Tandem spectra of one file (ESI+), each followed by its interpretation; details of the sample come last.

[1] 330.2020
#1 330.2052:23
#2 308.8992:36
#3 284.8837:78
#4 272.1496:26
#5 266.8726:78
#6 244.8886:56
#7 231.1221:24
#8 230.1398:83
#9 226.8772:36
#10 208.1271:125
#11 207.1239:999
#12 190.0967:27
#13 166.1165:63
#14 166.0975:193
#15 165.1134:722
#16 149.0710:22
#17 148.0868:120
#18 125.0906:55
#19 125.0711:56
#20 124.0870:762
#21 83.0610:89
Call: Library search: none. No confident formula. Small ions: 166.0975 C8H12N3O+, 125.0711 C6H9N2O+, 124.0870 C6H10N3+, 83.0610 C4H7N2+. tR 465 s.

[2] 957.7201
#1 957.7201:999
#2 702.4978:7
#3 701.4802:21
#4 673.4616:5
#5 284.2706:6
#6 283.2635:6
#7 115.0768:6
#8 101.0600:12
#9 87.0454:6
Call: Likely formula C52H102O13 ([M+Na]+, ion C52H102NaO13+). Likely class: Glycerolipids. This ion alone may not settle the call. Confidence 0.75. tR 457 s.
Peaks: 957.7201: C52H102NaO13+ precursor | 701.4802: C36H70NaO11+ | 283.2635: C18H35O2+ | 101.0600: C5H9O2+

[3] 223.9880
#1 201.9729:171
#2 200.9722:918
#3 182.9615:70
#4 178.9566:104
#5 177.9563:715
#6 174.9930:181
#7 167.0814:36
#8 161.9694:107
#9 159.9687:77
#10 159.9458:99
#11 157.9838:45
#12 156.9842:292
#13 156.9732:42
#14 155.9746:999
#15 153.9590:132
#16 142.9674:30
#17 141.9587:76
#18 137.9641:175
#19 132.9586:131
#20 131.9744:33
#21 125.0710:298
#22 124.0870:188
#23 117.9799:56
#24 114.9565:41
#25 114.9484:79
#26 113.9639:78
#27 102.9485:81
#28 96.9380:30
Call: Likely inorganic or metal-containing ion. Confidence 0.80. tR 464 s.

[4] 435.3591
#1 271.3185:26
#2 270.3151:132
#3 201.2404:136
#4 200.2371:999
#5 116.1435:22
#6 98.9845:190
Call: Ion formula probably C24H52O4P+. Some main peaks are unassigned, so the spectrum may be mixed. tR 461 s.

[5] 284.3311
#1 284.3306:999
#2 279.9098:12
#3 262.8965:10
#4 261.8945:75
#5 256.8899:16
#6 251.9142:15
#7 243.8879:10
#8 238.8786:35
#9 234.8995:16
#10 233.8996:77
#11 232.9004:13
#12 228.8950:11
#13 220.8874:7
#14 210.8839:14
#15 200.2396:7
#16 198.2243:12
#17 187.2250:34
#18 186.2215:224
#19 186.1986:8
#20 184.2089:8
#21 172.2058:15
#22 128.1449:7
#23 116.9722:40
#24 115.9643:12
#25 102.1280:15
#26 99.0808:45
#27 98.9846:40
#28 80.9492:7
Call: Ion formula probably C19H42N+. This scan alone may not settle the call. tR 465 s.

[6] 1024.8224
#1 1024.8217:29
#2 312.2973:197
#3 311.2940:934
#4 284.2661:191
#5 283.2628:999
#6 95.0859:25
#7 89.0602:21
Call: Ion formula probably C56H114NO14+. Confidence 0.61. tR 458 s.
Structure candidates for C56H110O14 [M+NH4]+, most likely first: CCCCCCCCCCCCCCCCCC(=O)OCCOCCOCCOCCOCCOCCOCCOCCOCCOCCOCCOC(=O)CCCCCCCCCCCCCCC 0.53 | not listed 0.47
Peaks: 1024.8217: C56H114NO14+ precursor | 311.2940: C20H39O2+ | 283.2628: C18H35O2+

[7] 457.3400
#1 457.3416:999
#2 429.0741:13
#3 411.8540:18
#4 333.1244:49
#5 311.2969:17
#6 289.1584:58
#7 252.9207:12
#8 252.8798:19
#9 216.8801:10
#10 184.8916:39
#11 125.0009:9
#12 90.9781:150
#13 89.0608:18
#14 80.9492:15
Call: Ion formula probably C24H51NaO4P+. This scan alone may not settle the call. tR 465 s.

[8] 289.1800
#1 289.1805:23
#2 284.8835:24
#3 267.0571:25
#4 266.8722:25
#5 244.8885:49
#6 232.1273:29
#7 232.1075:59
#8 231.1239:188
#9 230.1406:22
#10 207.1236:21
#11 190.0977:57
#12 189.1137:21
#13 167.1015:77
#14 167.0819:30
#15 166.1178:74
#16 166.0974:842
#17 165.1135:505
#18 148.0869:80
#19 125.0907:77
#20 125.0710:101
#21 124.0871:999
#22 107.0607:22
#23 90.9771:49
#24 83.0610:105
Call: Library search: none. No confident formula. Small ions: 124.0871 C6H10N3+, 83.0610 C4H7N2+. tR 466 s.

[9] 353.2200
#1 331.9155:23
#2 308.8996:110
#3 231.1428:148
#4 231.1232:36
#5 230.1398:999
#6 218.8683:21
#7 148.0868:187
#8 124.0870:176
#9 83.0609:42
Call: Probably not a sample metabolite as such: magnesium adduct ion, MgC13H35N3O4S+. Confidence 0.71. tR 466 s.

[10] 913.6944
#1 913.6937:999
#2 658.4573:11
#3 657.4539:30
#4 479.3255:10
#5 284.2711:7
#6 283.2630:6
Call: Likely formula C50H98O12 ([M+Na]+, ion C50H98NaO12+). This ion alone may not settle the call. Confidence 0.77. tR 459 s.
Peaks: 913.6937: C50H98NaO12+ precursor | 657.4539: C34H66NaO10+ | 283.2630: C18H35O2+

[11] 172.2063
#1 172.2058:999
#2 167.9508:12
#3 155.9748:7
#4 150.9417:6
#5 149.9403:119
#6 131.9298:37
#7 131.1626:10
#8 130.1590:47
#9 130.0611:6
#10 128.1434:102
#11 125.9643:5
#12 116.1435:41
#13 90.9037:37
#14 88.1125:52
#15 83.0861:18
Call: Ion formula probably C11H26N+. Confidence 0.51. tR 464 s.
Peaks: 172.2058: C11H26N+ precursor | 130.1590: C8H20N+ | 128.1434: C8H18N+ | 116.1435: C7H18N+ | 88.1125: C5H14N+ | 83.0861: C6H11+

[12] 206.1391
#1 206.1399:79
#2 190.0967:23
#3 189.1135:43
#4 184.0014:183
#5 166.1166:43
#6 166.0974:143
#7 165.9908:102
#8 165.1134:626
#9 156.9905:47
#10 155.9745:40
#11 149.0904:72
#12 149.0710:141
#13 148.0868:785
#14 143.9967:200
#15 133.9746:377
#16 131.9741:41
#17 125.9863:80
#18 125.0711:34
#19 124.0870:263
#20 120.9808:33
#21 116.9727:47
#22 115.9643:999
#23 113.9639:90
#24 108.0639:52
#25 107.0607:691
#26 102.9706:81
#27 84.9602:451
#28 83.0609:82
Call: Ion formula probably C10H16N5+. This scan alone may not settle the call. tR 466 s.

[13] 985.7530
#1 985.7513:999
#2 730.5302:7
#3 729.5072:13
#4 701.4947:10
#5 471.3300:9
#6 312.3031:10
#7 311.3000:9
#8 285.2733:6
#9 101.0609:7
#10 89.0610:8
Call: Ion formula probably C54H106NaO13+. This ion alone may not settle the call. tR 458 s.

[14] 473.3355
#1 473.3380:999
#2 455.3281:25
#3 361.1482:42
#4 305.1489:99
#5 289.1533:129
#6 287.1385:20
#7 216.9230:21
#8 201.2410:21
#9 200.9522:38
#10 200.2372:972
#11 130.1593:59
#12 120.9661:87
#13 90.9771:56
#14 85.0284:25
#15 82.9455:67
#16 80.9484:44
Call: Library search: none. Ranked ion formulas (unconfirmed): C26H46N2NaO4+ 0.10. Small ions: 130.1593 C8H20N+. tR 462 s.

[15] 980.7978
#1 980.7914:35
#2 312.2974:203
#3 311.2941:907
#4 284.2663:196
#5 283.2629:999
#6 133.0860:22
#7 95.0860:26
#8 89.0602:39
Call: [M+NH4]+ of C54H106O13; a weak lead is CCCCCCCCCCCCCCCCCC(=O)OCCOCCOCCOCCOCCOCCOCCOCCOCCOCCOC(=O)CCCCCCCCCCCCCCC or something close to it. Likely class: Glycerolipids. Confidence 0.52. tR 461 s.
Structure candidates for C54H106O13 [M+NH4]+, most likely first: CCCCCCCCCCCCCCCCCC(=O)OCCOCCOCCOCCOCCOCCOCCOCCOCCOCCOC(=O)CCCCCCCCCCCCCCC 0.40 | not listed 0.60
Peaks: 980.7914: C54H110NO13+ precursor | 311.2941: C20H39O2+ | 283.2629: C18H35O2+

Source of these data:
Organism: Homo sapiens
MS platform: Q Exactive
Preparation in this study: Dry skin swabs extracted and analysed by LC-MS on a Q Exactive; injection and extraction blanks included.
Run details: clinical group: pre rupture; time: 4 days since placement; material: skin swab, left hip (dry swab)
Study: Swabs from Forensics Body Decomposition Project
Tags: Corpse, Swab, Decomposition
Repository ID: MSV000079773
